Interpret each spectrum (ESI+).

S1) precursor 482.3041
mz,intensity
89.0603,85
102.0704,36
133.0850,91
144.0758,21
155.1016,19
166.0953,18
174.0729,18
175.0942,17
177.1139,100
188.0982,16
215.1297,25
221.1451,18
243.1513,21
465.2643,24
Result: Small ions: 144.0758 C5H10N3O2+, 89.0603 C4H9O2+. Often a marker: 89.0603 (polyethylene glycol unit); isomers are possible. Eluted at 3.7 min.

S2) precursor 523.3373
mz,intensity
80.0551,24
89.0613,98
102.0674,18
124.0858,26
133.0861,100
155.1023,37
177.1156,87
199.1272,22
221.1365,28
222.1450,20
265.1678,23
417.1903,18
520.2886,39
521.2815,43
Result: No annotation. Eluted at 3.8 min.

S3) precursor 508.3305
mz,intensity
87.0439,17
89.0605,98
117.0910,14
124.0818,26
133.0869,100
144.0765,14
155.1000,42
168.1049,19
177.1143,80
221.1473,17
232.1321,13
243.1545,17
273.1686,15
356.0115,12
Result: Best ion formula, uncertain: C28H46NO7+. A better scan would help confirm this. Eluted at 3.8 min.

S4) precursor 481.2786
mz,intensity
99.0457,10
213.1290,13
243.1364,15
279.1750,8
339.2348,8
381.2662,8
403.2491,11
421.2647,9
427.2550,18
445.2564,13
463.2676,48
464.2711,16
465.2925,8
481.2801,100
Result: Best ion formula, uncertain: C26H41O8+. A better scan would help confirm this. Eluted at 3.8 min.

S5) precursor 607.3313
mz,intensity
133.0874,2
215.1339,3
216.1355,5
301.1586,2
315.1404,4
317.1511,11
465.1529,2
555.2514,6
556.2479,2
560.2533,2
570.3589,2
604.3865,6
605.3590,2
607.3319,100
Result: Best ion formula, uncertain: C29H51O13+. A better scan would help confirm this. Eluted at 3.8 min.

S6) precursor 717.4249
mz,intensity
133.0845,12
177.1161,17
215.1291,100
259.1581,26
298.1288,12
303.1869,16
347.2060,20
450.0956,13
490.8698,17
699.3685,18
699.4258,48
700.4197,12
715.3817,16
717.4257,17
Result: The ion is C33H65O16+. A better scan would help confirm this. Eluted at 4.0 min.

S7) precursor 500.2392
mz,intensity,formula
133.0861,44,
177.1133,20,
199.1342,81,C14H17N+•
221.1398,22,
281.1647,16,C18H21N2O+
313.0637,19,
331.2112,14,
345.1434,100,C18H21N2O5+
346.1527,20,C18H22N2O5+•
363.1623,36,
463.2988,25,
467.2032,20,C25H29N3O6+•
489.1790,20,
498.3140,18,
Result: Best ion formula, uncertain: C26H34N3O7+. A better scan would help confirm this. Confidence 0.63. Eluted at 4.0 min.

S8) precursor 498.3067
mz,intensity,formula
159.1146,8,
189.0948,6,
203.1872,6,
215.1077,6,
219.1118,6,
345.1457,7,
363.1491,7,
463.2740,31,
464.2774,9,
481.2802,100,C26H41O8+
482.2847,31,
495.2141,7,
495.2921,7,
496.2887,6,
Result: Best ion formula, uncertain: C26H44NO8+. A better scan would help confirm this. Confidence 0.81. Eluted at 3.8 min.

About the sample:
Source: Homo sapiens
Instrument: maXis
Study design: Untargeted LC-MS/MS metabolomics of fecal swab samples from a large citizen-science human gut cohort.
Material: feces
Clinical group: healthy
Extract: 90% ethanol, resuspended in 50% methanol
Study: AmericanGut3K dataset
Keywords: Fecal
MassIVE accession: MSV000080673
